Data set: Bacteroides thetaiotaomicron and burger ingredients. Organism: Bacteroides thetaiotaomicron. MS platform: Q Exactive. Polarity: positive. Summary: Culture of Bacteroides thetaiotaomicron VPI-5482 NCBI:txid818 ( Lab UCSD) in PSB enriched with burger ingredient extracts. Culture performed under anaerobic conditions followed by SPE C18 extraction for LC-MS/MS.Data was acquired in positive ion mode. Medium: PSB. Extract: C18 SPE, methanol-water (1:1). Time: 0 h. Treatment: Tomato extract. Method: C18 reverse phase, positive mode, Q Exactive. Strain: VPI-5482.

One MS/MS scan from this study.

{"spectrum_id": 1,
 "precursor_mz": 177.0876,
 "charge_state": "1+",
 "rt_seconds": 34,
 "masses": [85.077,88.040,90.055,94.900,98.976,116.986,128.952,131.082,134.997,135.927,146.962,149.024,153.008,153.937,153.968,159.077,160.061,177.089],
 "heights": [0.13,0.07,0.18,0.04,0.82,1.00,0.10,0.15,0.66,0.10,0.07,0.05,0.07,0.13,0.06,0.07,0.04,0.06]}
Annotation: Losses from the precursor: CH2O2 to 131.082. By mass alone: 159.077 C6H11N2O3+, 131.082 C5H11N2O2+, 90.055 C3H8NO2+, 88.040 C3H6NO2+, 85.077 C4H9N2+. No formula scored well. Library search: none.
